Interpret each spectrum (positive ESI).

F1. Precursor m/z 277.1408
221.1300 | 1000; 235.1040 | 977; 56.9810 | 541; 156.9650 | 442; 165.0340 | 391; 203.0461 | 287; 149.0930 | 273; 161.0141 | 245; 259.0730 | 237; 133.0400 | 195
Ion formula C14H22NaO4+; adduct and structure open. Another ion of the same compound would help confirm this. Much of the strong signal is not assigned to this ion. tR 610 s.

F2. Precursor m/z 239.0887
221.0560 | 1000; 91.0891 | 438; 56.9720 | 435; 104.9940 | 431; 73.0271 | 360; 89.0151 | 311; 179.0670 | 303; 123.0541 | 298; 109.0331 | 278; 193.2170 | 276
Neutral losses: C2H4O2 to 179.0670. tR 614 s.

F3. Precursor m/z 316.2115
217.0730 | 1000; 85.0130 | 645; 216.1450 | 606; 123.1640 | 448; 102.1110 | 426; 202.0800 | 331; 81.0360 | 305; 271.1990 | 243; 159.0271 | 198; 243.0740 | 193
Ion formula probably C16H30NO5+. Much of the strong signal is not assigned to this ion. tR 611 s.

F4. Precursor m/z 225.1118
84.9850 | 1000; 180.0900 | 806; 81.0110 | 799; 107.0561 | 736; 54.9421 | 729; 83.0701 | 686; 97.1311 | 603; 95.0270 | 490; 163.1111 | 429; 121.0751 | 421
Ion formula C12H17O4+; adduct and structure open. This scan alone may not settle the call. Much of the strong signal is not assigned to this ion. tR 612 s.

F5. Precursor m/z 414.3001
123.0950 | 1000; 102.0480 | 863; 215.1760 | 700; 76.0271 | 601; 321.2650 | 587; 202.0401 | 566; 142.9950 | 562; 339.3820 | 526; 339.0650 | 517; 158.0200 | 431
Ion formula probably C26H40NO3+. Much of the strong signal is not assigned to this ion. tR 614 s.

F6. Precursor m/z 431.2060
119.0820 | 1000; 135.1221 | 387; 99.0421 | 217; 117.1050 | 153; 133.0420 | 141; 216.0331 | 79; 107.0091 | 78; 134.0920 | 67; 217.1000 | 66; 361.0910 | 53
Ion formula probably C24H31O7+. Much of the strong signal is not assigned to this ion. tR 615 s.

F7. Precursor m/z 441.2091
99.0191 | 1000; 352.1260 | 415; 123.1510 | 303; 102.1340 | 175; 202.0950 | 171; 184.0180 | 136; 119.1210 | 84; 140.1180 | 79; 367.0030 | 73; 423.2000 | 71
No annotation. tR 614 s.

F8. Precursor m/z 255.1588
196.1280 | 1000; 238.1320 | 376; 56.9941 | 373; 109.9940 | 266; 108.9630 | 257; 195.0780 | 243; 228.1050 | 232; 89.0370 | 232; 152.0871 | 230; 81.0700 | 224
Ion formula C14H23O4+; adduct and structure open. This scan alone may not settle the call. Much of the strong signal is not assigned to this ion. tR 613 s.

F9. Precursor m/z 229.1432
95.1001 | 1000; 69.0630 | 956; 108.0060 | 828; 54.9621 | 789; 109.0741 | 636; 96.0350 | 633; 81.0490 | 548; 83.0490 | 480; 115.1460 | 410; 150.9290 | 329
No annotation. tR 613 s.

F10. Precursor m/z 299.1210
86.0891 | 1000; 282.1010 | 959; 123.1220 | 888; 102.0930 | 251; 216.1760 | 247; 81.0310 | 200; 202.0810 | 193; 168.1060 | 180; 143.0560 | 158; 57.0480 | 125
Ion formula C17H19N2OS+; adduct and structure open. This scan alone may not settle the call. Much of the strong signal is not assigned to this ion. tR 611 s.

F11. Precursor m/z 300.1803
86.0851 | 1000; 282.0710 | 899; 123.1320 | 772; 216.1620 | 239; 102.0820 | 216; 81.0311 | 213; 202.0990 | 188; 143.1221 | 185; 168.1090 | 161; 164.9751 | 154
Ion formula probably C15H26NO5+. Much of the strong signal is not assigned to this ion. tR 613 s.

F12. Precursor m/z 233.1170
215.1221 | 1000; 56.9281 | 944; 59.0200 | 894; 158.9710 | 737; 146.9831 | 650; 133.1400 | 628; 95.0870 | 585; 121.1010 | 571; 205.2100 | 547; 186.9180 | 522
Not annotated. tR 616 s.

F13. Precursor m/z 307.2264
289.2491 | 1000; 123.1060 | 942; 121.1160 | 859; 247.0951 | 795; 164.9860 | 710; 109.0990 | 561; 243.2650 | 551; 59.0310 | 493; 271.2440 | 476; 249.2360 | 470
No confident match or formula. tR 616 s.

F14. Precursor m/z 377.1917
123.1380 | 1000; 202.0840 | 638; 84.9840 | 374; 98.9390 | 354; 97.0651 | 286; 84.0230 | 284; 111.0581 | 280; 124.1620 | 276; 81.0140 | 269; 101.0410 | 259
No annotation. tR 611 s.

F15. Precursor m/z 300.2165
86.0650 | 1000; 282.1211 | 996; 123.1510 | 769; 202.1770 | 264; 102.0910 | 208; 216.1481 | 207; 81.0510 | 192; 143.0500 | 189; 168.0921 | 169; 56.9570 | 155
Ion formula probably C16H30NO4+. This scan alone may not settle the call. Much of the strong signal is not assigned to this ion. tR 616 s.

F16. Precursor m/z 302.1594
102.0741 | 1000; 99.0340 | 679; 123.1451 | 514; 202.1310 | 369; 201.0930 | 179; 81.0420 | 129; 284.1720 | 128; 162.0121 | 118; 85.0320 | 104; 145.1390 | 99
Ion formula probably C14H24NO6+. This scan alone may not settle the call. Much of the strong signal is not assigned to this ion. tR 617 s.

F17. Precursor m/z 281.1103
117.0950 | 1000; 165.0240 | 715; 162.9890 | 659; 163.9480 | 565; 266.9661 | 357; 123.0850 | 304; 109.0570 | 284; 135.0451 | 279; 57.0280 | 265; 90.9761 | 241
Unknown. tR 612 s.

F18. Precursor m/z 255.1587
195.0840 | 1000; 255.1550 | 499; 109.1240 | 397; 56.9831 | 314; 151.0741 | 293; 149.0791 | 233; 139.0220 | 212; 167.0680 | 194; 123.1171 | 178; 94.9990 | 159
Ion formula C14H23O4+; adduct and structure open. This scan alone may not settle the call. Much of the strong signal is not assigned to this ion. tR 611 s.

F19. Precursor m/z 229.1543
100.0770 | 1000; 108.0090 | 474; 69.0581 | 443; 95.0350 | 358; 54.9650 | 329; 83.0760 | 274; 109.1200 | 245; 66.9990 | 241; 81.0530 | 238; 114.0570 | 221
Ion formula probably C11H21N2O3+. This scan alone may not settle the call. tR 616 s.

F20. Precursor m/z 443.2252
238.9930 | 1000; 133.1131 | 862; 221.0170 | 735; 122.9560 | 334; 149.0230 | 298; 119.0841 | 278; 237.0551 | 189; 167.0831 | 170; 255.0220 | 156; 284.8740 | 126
Reads as siloxane background ion. This scan alone may not settle the call. Estimated probability 0.93. tR 613 s.

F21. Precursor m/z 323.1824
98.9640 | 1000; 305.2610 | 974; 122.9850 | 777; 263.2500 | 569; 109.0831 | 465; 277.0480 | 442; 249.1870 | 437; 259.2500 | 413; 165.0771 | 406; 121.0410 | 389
Unassigned. tR 612 s.

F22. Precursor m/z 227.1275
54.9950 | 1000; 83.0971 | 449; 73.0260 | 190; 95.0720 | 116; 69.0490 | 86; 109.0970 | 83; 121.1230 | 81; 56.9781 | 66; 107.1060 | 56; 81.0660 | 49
Ion formula probably C12H19O4+. This scan alone may not settle the call. Much of the strong signal is not assigned to this ion. tR 616 s.

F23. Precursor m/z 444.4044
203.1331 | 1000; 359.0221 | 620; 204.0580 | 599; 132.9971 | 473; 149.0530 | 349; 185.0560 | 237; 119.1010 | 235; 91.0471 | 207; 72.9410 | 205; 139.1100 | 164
Ion formula probably C26H54NO4+. Much of the strong signal is not assigned to this ion. tR 612 s.

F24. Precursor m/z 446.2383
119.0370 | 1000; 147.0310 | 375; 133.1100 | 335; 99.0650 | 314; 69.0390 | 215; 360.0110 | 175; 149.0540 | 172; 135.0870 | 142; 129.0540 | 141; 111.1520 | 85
Ion formula probably C21H36NO9+. This scan alone may not settle the call. Estimated probability 0.71. tR 613 s.
Annotated peaks: 129.0540: C6H9O3+

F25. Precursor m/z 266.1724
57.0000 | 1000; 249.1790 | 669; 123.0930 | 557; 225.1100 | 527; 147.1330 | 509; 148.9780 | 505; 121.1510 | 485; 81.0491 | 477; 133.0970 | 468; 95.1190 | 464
No annotation. tR 613 s.

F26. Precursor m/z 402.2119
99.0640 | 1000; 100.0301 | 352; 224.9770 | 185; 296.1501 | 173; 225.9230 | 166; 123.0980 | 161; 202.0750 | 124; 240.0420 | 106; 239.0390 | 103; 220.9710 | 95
Reads as siloxane background ion. This scan alone may not settle the call. Estimated probability 0.93. tR 611 s.

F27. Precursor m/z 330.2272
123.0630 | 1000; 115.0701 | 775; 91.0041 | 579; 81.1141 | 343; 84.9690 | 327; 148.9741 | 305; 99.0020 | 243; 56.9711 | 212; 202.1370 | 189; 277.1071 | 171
Ion formula probably C17H32NO5+. Much of the strong signal is not assigned to this ion. tR 611 s.

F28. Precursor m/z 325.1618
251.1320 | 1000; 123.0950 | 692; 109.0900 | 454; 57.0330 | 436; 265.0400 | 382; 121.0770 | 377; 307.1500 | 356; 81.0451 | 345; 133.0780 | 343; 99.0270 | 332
Neutral losses: H2O to 307.1500. tR 612 s.

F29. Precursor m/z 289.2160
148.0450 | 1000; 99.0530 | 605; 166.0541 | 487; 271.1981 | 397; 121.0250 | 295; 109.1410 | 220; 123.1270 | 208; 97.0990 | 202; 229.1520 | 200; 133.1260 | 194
Ion formula probably C19H29O2+. Much of the strong signal is not assigned to this ion. tR 611 s.

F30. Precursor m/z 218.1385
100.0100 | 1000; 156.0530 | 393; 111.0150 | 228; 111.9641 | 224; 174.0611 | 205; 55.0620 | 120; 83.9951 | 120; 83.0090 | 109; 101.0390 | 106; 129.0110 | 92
Ion formula probably C10H20NO4+. Much of the strong signal is not assigned to this ion. tR 615 s.

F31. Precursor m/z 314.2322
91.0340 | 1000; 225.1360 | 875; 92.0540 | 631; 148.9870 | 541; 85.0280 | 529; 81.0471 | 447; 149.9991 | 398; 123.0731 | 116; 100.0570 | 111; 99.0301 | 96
Ion formula probably C17H32NO4+. Much of the strong signal is not assigned to this ion. tR 611 s.

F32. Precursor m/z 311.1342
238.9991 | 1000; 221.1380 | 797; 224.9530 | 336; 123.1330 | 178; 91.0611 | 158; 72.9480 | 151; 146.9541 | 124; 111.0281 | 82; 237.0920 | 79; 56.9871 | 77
Reads as siloxane background ion. This scan alone may not settle the call. Estimated probability 0.93. tR 613 s.

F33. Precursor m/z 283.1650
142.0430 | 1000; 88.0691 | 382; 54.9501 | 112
Ion formula probably C14H23N2O4+. This scan alone may not settle the call. Much of the strong signal is not assigned to this ion. tR 611 s.

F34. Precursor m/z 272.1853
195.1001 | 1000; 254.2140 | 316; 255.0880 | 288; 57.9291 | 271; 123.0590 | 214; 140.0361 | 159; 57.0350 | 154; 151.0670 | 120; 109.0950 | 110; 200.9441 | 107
Ion formula probably C14H26NO4+. Much of the strong signal is not assigned to this ion. tR 613 s.

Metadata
Organism or sample type: Homo sapiens
MS platform: Orbitrap Eclipse
Study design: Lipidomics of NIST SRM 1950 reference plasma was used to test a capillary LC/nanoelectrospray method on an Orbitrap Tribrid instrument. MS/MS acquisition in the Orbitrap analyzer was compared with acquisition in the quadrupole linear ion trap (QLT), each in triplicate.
Method: MS/MS in quadrupole linear ion trap
Material: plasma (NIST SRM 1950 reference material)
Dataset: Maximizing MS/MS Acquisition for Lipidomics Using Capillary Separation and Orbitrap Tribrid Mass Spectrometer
Keywords: lipidomics, nanoLC, tribrid instrument
